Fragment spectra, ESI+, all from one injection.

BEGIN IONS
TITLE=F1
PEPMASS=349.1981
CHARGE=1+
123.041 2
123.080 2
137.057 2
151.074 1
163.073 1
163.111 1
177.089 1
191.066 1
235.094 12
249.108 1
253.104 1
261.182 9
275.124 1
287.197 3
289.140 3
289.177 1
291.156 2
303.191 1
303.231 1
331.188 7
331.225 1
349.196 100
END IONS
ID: Likely formula C18H30O5 ([M+Na]+, ion C18H30NaO5+). (p = 0.83). It comes off at 7.4 min.
Peak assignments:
  m/z 349.196 C18H30NaO5+ (precursor)
  m/z 331.188 C18H28NaO4+ (loss of H2O)
  m/z 303.191 C17H28NaO3+ (loss of CH2O2)
  m/z 289.177 C16H26NaO3+ (loss of C2H4O2)
  m/z 289.140 C15H22NaO4+ (loss of C3H8O)
  m/z 287.197 C17H28NaO2+ (loss of CH2O3)
  m/z 275.124 C14H20NaO4+ (loss of C4H10O)
  m/z 253.104 C11H18NaO5+ (loss of C7H12)
  m/z 249.108 C12H18NaO4+
  m/z 235.094 C11H16NaO4+
  m/z 191.066 C9H12NaO3+
  m/z 177.089 C11H13O2+
  m/z 163.111 C11H15O+
  m/z 163.073 C8H12NaO2+
  m/z 151.074 C9H11O2+
  m/z 137.057 C6H10NaO2+
  m/z 123.041 C5H8NaO2+

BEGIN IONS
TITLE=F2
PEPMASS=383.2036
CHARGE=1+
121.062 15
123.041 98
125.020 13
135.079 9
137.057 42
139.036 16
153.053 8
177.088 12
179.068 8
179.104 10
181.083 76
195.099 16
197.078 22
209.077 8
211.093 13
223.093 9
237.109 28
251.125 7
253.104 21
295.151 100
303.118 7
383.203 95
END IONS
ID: Best ion formula, uncertain: C18H32NaO7+. Another ion of the same compound would help confirm this. (p = 0.76). It comes off at 7.2 min.
Peak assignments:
  m/z 383.203 C18H32NaO7+ (precursor)
  m/z 253.104 C11H18NaO5+
  m/z 251.125 C12H20NaO4+
  m/z 237.109 C11H18NaO4+
  m/z 223.093 C10H16NaO4+
  m/z 211.093 C9H16NaO4+
  m/z 209.077 C9H14NaO4+
  m/z 197.078 C8H14NaO4+
  m/z 195.099 C9H16NaO3+
  m/z 181.083 C8H14NaO3+
  m/z 179.104 C9H16NaO2+
  m/z 177.088 C9H14NaO2+
  m/z 153.053 C6H10NaO3+
  m/z 139.036 C5H8NaO3+
  m/z 137.057 C6H10NaO2+
  m/z 135.079 C9H11O+
  m/z 125.020 C4H6NaO3+
  m/z 123.041 C5H8NaO2+
  m/z 121.062 C6H10NaO+

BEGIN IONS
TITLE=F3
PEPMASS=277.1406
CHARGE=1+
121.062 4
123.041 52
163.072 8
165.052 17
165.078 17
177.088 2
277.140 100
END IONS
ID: Likely formula C14H22O4 ([M+Na]+, ion C14H22NaO4+). (p = 0.79). It comes off at 7.2 min.
Peak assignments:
  m/z 277.140 C14H22NaO4+ (precursor)
  m/z 165.052 C7H10NaO3+
  m/z 163.072 C8H12NaO2+
  m/z 123.041 C5H8NaO2+
  m/z 121.062 C6H10NaO+

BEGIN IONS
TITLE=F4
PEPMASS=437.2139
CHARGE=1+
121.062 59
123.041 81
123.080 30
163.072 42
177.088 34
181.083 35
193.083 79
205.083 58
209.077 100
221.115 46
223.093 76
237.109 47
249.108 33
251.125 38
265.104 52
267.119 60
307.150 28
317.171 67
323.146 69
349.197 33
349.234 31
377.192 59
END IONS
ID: Likely formula C21H34O8 ([M+Na]+, ion C21H34NaO8+). A better scan would help confirm this. (p = 0.70). It comes off at 7.2 min.
Peak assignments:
  m/z 377.192 C19H30NaO6+ (loss of C2H4O2)
  m/z 307.150 C15H24NaO5+
  m/z 267.119 C12H20NaO5+
  m/z 251.125 C12H20NaO4+
  m/z 249.108 C12H18NaO4+
  m/z 237.109 C11H18NaO4+
  m/z 223.093 C10H16NaO4+
  m/z 209.077 C9H14NaO4+
  m/z 205.083 C10H14NaO3+
  m/z 193.083 C9H14NaO3+
  m/z 181.083 C8H14NaO3+
  m/z 177.088 C9H14NaO2+
  m/z 163.072 C8H12NaO2+
  m/z 123.041 C5H8NaO2+
  m/z 121.062 C6H10NaO+

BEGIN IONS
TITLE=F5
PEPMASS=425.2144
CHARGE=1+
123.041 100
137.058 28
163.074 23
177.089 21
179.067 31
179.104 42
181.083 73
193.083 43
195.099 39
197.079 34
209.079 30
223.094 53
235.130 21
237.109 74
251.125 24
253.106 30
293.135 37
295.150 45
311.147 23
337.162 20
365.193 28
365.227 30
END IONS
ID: Formula candidates: C20H34NaO8+ 0.17. Neutral losses: C2H4O2 to 365.193. It comes off at 7.3 min.

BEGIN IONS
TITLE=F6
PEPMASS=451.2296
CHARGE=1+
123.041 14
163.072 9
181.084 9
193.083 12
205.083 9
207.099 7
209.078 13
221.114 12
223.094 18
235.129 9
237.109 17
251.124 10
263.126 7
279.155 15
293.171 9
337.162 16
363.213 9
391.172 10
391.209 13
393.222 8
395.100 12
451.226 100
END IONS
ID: Best ion formula, uncertain: C22H36NaO8+. Another ion of the same compound would help confirm this. (p = 0.55). It comes off at 7.2 min.
Peak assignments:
  m/z 451.226 C22H36NaO8+ (precursor)
  m/z 393.222 C20H34NaO6+ (loss of C2H2O2)
  m/z 391.172 C19H28NaO7+ (loss of C3H8O)
  m/z 293.171 C15H26NaO4+
  m/z 279.155 C14H24NaO4+
  m/z 251.124 C12H20NaO4+
  m/z 237.109 C11H18NaO4+
  m/z 235.129 C12H20NaO3+
  m/z 223.094 C10H16NaO4+
  m/z 221.114 C11H18NaO3+
  m/z 209.078 C9H14NaO4+
  m/z 207.099 C10H16NaO3+
  m/z 205.083 C10H14NaO3+
  m/z 193.083 C9H14NaO3+
  m/z 181.084 C8H14NaO3+
  m/z 163.072 C8H12NaO2+
  m/z 123.041 C5H8NaO2+

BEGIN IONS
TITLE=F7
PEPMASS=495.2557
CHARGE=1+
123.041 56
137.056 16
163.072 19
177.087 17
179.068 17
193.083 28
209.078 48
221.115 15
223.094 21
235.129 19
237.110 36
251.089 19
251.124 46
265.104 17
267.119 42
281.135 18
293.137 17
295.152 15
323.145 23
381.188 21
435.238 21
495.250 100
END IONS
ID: Best ion formula, uncertain: C24H40NaO9+. Another ion of the same compound would help confirm this. (p = 0.60). It comes off at 7.2 min.
Peak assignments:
  m/z 495.250 C24H40NaO9+ (precursor)
  m/z 435.238 C24H35O7+ (loss of H5NaO2)
  m/z 267.119 C12H20NaO5+
  m/z 265.104 C12H18NaO5+
  m/z 251.124 C12H20NaO4+
  m/z 235.129 C12H20NaO3+
  m/z 209.078 C9H14NaO4+
  m/z 193.083 C9H14NaO3+
  m/z 179.068 C8H12NaO3+
  m/z 177.087 C9H14NaO2+
  m/z 163.072 C8H12NaO2+
  m/z 137.056 C6H10NaO2+
  m/z 123.041 C5H8NaO2+

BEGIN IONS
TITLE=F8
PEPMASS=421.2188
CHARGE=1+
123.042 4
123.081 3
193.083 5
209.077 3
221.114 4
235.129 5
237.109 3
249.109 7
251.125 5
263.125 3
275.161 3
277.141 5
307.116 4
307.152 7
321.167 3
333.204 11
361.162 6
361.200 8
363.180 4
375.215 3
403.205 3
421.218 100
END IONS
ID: Best ion formula, uncertain: C21H34NaO7+. (p = 0.75). It comes off at 7.4 min.
Peak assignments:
  m/z 421.218 C21H34NaO7+ (precursor)
  m/z 403.205 C21H32NaO6+ (loss of H2O)
  m/z 375.215 C20H32NaO5+ (loss of CH2O2)
  m/z 361.162 C18H26NaO6+ (loss of C3H8O)
  m/z 307.116 C14H20NaO6+
  m/z 275.161 C15H24NaO3+
  m/z 249.109 C12H18NaO4+
  m/z 237.109 C11H18NaO4+
  m/z 235.129 C12H20NaO3+
  m/z 221.114 C11H18NaO3+
  m/z 209.077 C9H14NaO4+
  m/z 193.083 C9H14NaO3+
  m/z 123.042 C5H8NaO2+

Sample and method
Mass spectrometer: LTQ Orbitrap Elite
Sample: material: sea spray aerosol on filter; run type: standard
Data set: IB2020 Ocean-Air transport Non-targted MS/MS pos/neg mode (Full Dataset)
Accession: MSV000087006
